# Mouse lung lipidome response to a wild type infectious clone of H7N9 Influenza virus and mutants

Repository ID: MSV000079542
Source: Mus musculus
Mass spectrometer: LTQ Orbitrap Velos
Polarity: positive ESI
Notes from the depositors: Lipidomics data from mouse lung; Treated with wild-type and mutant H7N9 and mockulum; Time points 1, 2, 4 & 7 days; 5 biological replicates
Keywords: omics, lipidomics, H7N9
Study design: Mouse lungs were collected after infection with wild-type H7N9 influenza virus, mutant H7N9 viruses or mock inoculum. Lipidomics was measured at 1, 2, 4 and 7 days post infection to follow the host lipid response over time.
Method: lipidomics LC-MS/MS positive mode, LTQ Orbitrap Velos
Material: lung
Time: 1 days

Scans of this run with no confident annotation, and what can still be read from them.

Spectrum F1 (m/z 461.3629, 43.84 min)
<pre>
149.023 (999) <C8H5O3+>
154.159 (110)
167.034 (55) <C8H7O4+>
341.306 (80) <C21H41O3+>
387.169 (41)
</pre>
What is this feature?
C29H49O4+; most likely C29H48O4 as [M+H]+. No structure assigned. This scan alone may not settle the call. Confidence 0.84.
Chance of each structure for C29H48O4 [M+H]+: 1-O-decyl 2-O-undecyl benzene-1,2-dicarboxylate, CCCCCCCCCCCOC(=O)c1ccccc1C(=O)OCCCCCCCCCC 0.16 | 2-henicosoxycarbonylbenzoic acid, CCCCCCCCCCCCCCCCCCCCCOC(=O)c1ccccc1C(=O)O 0.06 | 1-O-decyl 2-O-(9-methyldecyl) benzene-1,2-dicarboxylate, CCCCCCCCCCOC(=O)c1ccccc1C(=O)OCCCCCCCCC(C)C 0.03 | none of these 0.75

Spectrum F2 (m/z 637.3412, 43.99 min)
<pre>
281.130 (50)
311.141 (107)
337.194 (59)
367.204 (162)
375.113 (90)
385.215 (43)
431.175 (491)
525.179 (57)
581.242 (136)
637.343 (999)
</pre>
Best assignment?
Formula candidates: C34H55O7P2+ (82% of fragment height).

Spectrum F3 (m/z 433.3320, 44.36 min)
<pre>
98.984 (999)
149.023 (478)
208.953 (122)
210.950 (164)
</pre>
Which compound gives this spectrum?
Ion formula probably C27H45O4+. Much of the strong signal is not assigned to this ion.

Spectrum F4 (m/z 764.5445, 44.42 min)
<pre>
95.086 (45) <C7H11+>
100.112 (113) <C6H14N+>
184.073 (999) <C5H15NO4P+>
185.077 (130)
186.077 (62)
266.284 (51) <C18H36N+>
623.505 (51)
</pre>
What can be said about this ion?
Probably PS 34:0, C40H78NO10P, as [M+H]+. This scan alone may not settle the call. Confidence 0.87.

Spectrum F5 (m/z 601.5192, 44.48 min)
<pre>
93.070 (204) <C7H9+>
95.086 (665) <C7H11+>
97.101 (198) <C7H13+>
109.101 (453) <C8H13+>
121.101 (408) <C9H13+>
123.117 (264) <C9H15+>
135.117 (327) <C10H15+>
149.133 (183) <C11H17+>
265.253 (178) <C18H33O+>
601.519 (999) <C39H69O4+ precursor>
</pre>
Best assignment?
C39H69O4+; most likely C39H70O5 as [M+H-H2O]+. No structure assigned. Confidence 0.83.

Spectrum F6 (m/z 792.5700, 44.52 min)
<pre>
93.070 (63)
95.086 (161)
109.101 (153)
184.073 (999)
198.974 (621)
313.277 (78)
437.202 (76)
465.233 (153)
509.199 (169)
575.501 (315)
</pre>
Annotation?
Low-mass fragments fit 109.101 C8H13+, 95.086 C7H11+, 93.070 C7H9+.

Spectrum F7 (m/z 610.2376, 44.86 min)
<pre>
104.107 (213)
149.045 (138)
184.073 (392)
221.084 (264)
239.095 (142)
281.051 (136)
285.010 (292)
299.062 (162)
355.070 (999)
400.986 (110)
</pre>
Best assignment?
Low-mass fragments fit 149.045 C5H9O5+, 104.107 C5H14NO+. Commonly read as 104.107 (choline), though other structures fit.

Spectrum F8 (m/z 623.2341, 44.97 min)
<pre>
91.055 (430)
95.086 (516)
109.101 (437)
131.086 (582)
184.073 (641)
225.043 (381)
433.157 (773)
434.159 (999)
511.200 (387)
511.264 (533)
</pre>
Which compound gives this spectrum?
Low-mass fragments fit 131.086 C10H11+, 109.101 C8H13+, 95.086 C7H11+, 91.055 C7H7+. Commonly read as 91.055 (benzyl or tropylium), though other structures fit.

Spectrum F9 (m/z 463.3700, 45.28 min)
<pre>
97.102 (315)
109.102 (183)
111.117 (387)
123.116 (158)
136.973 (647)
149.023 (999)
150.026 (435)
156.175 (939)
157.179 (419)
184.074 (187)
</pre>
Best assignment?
Low-mass fragments fit 156.175 C10H22N+, 111.117 C8H15+, 109.102 C8H13+, 97.102 C7H13+.

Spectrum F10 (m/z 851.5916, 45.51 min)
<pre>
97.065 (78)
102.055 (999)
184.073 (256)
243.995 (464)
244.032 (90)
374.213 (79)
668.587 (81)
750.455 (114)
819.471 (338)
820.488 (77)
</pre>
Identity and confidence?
Low-mass fragments fit 102.055 C4H8NO2+, 97.065 C6H9O+.

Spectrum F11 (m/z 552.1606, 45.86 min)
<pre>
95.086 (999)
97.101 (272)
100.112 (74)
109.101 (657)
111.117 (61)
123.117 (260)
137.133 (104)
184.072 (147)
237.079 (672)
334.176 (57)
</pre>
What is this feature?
Low-mass fragments fit 137.133 C10H17+, 123.117 C9H15+, 111.117 C8H15+, 109.101 C8H13+, 100.112 C6H14N+, 97.101 C7H13+, 95.086 C7H11+. Formula candidates: C27H26N3O10+ (89% of fragment height).

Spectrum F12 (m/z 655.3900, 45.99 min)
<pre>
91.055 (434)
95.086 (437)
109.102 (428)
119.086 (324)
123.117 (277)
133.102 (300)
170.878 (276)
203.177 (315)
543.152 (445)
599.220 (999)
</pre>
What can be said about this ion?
Low-mass fragments fit 133.102 C10H13+, 123.117 C9H15+, 119.086 C9H11+, 109.102 C8H13+, 95.086 C7H11+, 91.055 C7H7+. Commonly read as 91.055 (benzyl or tropylium), though other structures fit.

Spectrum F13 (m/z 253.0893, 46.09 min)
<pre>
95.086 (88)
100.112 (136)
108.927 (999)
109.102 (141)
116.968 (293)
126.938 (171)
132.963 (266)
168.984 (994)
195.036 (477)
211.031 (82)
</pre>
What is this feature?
Low-mass fragments fit 109.102 C8H13+, 95.086 C7H11+.

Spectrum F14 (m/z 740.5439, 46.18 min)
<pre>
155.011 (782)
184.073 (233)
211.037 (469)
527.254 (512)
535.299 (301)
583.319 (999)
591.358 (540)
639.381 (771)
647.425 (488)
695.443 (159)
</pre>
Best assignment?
Ion formula probably C38H79NO10P+. This ion alone may not settle the call. Much of the strong signal is not assigned to this ion.

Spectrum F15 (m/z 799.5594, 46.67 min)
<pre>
124.999 (52) <C2H6O4P+>
184.073 (999) <C5H15NO4P+>
185.077 (75)
189.127 (52) <C13H17O+>
193.037 (215) <C5H10N2O4P+>
219.175 (346) <C15H23O+>
234.162 (71)
307.117 (67) <C16H19O6+>
363.180 (153)
552.508 (75)
</pre>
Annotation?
Ion formula probably C43H80N2O9P+. This ion alone may not settle the call. Confidence 0.60.

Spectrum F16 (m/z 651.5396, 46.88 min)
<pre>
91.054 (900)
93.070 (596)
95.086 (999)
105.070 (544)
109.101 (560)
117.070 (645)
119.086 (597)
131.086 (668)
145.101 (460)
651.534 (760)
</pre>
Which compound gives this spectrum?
Low-mass fragments fit 145.101 C11H13+, 131.086 C10H11+, 119.086 C9H11+, 117.070 C9H9+, 109.101 C8H13+, 105.070 C8H9+, 95.086 C7H11+, 93.070 C7H9+, 91.054 C7H7+. Commonly read as 91.054 (benzyl or tropylium), though other structures fit. Formula candidates: C36H75O9+ (100% of fragment height).

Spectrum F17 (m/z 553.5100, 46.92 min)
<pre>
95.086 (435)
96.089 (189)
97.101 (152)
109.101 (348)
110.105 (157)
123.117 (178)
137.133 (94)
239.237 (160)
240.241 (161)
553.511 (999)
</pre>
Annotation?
Low-mass fragments fit 137.133 C10H17+, 123.117 C9H15+, 109.101 C8H13+, 97.101 C7H13+, 95.086 C7H11+.

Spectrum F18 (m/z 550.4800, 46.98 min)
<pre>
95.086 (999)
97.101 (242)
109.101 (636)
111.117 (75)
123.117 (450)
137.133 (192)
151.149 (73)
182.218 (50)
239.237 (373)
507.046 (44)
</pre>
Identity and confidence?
Low-mass fragments fit 151.149 C11H19+, 137.133 C10H17+, 123.117 C9H15+, 111.117 C8H15+, 109.101 C8H13+, 97.101 C7H13+, 95.086 C7H11+.

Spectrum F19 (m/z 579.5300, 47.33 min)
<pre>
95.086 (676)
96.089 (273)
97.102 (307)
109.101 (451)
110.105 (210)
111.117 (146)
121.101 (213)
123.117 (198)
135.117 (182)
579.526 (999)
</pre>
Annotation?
Low-mass fragments fit 135.117 C10H15+, 123.117 C9H15+, 121.101 C9H13+, 111.117 C8H15+, 109.101 C8H13+, 97.102 C7H13+, 95.086 C7H11+.

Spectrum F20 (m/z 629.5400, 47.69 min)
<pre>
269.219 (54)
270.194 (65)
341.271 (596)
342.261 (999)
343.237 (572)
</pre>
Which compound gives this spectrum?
Ion formula probably C41H71O4+. The selected precursor is its M+2 isotope peak.

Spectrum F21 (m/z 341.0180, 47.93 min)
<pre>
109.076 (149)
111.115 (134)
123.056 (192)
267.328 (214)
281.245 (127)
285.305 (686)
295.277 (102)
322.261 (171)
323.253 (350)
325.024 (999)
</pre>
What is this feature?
Low-mass fragments fit 123.056 C6H7N2O+, 109.076 C6H9N2+.

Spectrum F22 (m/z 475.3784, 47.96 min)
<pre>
137.000 (138)
149.023 (999) <C8H5O3+>
155.010 (228)
339.289 (104) <C21H39O3+>
</pre>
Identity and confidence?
Ion formula probably C30H51O4+. Confidence 0.65.
Chance of each structure for C30H50O4 [M+H]+: 2-docosoxycarbonylbenzoic acid, CCCCCCCCCCCCCCCCCCCCCCOC(=O)c1ccccc1C(=O)O 0.14 | Diundecyl phthalate, CCCCCCCCCCCOC(=O)c1ccccc1C(=O)OCCCCCCCCCCC 0.12 | bis(9-methyldecyl) benzene-1,2-dicarboxylate, CC(C)CCCCCCCCOC(=O)c1ccccc1C(=O)OCCCCCCCCC(C)C 0.05 | bis(2-ethylnonyl) benzene-1,2-dicarboxylate, CCCCCCCC(CC)COC(=O)c1ccccc1C(=O)OCC(CC)CCCCCCC 0.03 | 2-(20-methylhenicosoxycarbonyl)benzoic acid, CC(C)CCCCCCCCCCCCCCCCCCCOC(=O)c1ccccc1C(=O)O 0.03 | none of these 0.63

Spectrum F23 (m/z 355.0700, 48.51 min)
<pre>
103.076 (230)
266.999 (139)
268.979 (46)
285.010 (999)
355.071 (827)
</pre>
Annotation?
Likely siloxane background ion. Confidence 0.95.

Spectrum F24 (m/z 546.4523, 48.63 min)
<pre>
100.112 (999) <C6H14N+>
528.481 (189)
</pre>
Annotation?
Ion formula probably C34H60NO4+. This scan alone may not settle the call. Confidence 0.76.

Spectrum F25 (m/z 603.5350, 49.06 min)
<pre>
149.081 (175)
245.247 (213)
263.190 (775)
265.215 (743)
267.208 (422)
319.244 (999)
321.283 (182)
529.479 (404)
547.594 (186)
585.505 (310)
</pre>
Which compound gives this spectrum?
Ion formula probably C39H71O4+.

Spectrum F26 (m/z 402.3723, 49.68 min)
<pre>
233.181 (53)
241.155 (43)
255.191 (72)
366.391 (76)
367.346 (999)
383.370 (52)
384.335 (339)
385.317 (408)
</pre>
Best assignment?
The ion is C27H48NO+. This scan alone may not settle the call. Much of the strong signal is not assigned to this ion.

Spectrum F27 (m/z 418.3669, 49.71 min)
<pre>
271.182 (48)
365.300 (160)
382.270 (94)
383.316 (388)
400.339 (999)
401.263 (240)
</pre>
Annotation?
The ion is C27H48NO2+. This scan alone may not settle the call. Much of the strong signal is not assigned to this ion.

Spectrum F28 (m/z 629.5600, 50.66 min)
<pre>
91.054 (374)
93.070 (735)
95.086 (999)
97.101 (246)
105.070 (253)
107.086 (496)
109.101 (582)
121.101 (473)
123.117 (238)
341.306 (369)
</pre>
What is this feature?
Low-mass fragments fit 123.117 C9H15+, 121.101 C9H13+, 109.101 C8H13+, 107.086 C8H11+, 105.070 C8H9+, 97.101 C7H13+, 95.086 C7H11+, 93.070 C7H9+, 91.054 C7H7+. Commonly read as 91.054 (benzyl or tropylium), though other structures fit. Formula candidates: C40H73N2O3+ (100% of fragment height).

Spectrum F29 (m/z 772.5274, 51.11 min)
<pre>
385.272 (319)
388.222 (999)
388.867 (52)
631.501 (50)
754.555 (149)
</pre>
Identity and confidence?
The ion is C45H75NO7P+. This scan alone may not settle the call.

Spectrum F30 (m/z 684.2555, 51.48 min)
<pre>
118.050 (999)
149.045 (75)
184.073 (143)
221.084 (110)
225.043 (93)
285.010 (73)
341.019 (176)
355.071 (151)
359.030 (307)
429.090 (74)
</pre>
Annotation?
Likely siloxane background ion. Confidence 0.95.
